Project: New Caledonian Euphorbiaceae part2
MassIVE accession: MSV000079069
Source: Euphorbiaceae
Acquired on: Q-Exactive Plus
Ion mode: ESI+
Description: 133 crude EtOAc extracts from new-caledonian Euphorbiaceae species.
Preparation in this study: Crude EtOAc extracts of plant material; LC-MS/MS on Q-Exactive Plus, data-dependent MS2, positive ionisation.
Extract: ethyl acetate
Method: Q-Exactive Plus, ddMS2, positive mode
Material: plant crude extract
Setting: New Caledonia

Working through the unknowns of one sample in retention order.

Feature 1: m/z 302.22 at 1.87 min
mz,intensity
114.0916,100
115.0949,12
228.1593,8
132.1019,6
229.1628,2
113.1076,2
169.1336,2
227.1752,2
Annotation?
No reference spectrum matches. Formula: undetermined. By mass alone: 114.0916 C6H12NO+.

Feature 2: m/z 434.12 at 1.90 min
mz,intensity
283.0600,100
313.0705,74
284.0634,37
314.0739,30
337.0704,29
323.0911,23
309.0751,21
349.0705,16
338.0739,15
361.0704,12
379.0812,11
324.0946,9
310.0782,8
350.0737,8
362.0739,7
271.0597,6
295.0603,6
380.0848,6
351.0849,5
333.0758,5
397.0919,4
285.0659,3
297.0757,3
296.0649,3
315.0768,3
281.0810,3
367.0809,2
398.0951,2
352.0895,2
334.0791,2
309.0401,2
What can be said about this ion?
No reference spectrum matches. Formula: undetermined.

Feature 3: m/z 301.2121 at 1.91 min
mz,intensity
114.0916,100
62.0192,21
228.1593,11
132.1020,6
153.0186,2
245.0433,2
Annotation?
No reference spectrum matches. Formula: undetermined. By mass alone: 132.1020 C6H14NO2+, 114.0916 C6H12NO+.

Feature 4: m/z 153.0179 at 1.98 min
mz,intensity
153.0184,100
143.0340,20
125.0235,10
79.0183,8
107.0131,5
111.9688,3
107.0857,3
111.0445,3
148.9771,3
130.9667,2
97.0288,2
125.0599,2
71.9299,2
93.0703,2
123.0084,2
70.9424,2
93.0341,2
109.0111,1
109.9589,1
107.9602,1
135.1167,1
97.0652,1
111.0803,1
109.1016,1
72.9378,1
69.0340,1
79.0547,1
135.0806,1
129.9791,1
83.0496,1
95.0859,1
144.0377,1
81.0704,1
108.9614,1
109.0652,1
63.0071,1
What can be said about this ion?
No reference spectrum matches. Formula: undetermined. By mass alone: 125.0235 C6H5O3+, 97.0288 C5H5O2+, 93.0341 C6H5O+, 79.0183 C5H3O+, 69.0340 C4H5O+.

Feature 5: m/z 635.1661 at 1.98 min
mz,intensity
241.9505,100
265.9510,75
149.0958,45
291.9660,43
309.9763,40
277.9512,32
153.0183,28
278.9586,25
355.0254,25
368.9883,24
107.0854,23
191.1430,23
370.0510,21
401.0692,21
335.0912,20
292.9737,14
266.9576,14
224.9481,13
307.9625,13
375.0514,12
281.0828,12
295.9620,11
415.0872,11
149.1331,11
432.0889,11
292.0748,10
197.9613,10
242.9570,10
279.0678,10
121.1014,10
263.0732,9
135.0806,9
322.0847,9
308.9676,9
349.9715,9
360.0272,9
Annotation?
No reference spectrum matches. Formula: undetermined. By mass alone: 149.1331 C11H17+, 135.0806 C9H11O+, 107.0854 C8H11+.

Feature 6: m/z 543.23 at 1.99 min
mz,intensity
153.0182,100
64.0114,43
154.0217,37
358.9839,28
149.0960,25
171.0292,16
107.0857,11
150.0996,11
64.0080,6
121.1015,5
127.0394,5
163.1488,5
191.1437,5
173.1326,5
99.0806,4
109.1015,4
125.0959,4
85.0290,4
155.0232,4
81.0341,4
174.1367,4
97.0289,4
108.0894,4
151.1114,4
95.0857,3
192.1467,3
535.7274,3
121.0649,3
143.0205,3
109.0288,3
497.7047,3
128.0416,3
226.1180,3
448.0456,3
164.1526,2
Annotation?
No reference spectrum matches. Formula: undetermined. By mass alone: 171.0292 C7H7O5+, 149.0960 C10H13O+, 107.0857 C8H11+.

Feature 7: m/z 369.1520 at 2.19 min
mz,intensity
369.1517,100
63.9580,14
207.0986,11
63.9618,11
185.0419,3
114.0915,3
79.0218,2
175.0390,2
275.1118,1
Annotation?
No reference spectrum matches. Formula: undetermined. By mass alone: 114.0915 C6H12NO+.

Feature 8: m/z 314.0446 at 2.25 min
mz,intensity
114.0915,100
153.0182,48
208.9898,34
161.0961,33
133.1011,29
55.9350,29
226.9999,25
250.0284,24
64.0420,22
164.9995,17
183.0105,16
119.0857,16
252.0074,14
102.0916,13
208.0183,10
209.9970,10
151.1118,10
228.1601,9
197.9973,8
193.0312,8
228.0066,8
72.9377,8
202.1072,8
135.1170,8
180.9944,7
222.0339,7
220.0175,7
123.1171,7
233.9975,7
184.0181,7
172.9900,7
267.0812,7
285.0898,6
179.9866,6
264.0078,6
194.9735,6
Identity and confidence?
Likely iron adduct ion: FeC12H18O6+.

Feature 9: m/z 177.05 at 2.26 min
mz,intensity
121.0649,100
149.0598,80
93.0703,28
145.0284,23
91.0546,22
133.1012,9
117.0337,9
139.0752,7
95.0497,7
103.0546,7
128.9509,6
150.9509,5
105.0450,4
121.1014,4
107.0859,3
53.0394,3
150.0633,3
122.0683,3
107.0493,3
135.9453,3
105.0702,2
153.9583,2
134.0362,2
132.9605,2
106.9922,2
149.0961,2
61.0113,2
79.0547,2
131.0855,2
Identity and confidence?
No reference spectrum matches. Formula: undetermined. By mass alone: 103.0546 C8H7+, 91.0546 C7H7+. Often a marker: 91.0546 (benzyl or tropylium); isomers are possible.

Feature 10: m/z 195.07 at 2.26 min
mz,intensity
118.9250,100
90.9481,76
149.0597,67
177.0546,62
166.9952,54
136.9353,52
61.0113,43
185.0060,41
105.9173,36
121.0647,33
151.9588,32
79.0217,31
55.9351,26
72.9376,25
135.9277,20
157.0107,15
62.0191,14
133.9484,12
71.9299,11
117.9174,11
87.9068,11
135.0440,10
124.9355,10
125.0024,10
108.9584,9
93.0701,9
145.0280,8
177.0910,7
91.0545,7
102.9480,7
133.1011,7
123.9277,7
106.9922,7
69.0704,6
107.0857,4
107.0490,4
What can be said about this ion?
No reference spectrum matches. Formula: undetermined. By mass alone: 121.0647 C8H9O+, 93.0701 C7H9+, 91.0545 C7H7+, 69.0704 C5H9+.

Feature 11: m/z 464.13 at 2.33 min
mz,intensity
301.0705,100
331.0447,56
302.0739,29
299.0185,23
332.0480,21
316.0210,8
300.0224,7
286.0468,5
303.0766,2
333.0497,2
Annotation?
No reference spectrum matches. Formula: undetermined.

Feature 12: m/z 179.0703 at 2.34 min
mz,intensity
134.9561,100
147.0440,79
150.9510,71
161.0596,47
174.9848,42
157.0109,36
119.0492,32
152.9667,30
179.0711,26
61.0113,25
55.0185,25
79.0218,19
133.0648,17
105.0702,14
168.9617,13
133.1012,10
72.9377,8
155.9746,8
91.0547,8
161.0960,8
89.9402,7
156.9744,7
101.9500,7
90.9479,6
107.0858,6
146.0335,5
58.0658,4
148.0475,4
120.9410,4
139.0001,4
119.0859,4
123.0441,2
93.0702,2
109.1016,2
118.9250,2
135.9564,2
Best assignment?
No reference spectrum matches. Formula: undetermined. By mass alone: 107.0858 C8H11+, 105.0702 C8H9+, 91.0547 C7H7+, 55.0185 C3H3O+.

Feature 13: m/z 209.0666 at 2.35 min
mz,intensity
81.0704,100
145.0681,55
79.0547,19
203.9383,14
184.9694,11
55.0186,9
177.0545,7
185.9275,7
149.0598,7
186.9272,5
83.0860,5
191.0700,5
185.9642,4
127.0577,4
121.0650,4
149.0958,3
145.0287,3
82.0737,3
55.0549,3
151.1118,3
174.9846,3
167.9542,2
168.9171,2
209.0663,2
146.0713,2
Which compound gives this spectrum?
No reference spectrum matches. Formula: undetermined. By mass alone: 55.0186 C3H3O+.

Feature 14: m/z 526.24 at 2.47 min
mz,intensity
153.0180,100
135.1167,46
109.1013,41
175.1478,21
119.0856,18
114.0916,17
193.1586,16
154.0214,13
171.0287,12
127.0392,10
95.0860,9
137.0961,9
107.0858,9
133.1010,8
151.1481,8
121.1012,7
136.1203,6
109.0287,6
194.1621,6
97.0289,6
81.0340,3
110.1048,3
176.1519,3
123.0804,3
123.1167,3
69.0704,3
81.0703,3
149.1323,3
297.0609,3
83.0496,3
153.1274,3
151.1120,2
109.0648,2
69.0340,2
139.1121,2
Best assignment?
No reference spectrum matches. Formula: undetermined. By mass alone: 151.1481 C11H19+, 137.0961 C9H13O+, 127.0392 C6H7O3+, 119.0856 C9H11+, 114.0916 C6H12NO+, 109.1013 C8H13+, 109.0287 C6H5O2+, 107.0858 C8H11+, 97.0289 C5H5O2+, 95.0860 C7H11+.

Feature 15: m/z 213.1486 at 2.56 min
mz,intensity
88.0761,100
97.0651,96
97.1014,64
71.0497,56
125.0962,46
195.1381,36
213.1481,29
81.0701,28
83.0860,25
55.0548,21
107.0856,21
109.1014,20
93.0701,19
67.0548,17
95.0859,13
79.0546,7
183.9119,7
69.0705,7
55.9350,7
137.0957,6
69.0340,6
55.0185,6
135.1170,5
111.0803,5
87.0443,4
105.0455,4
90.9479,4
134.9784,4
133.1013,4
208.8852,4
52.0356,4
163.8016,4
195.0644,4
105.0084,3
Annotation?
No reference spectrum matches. Formula: undetermined. By mass alone: 125.0962 C8H13O+, 111.0803 C7H11O+, 109.1014 C8H13+, 107.0856 C8H11+, 97.1014 C7H13+, 97.0651 C6H9O+, 95.0859 C7H11+, 93.0701 C7H9+, 83.0860 C6H11+, 81.0701 C6H9+, 79.0546 C6H7+, 71.0497 C4H7O+, 69.0705 C5H9+, 69.0340 C4H5O+, 67.0548 C5H7+, 55.0548 C4H7+, 55.0185 C3H3O+.
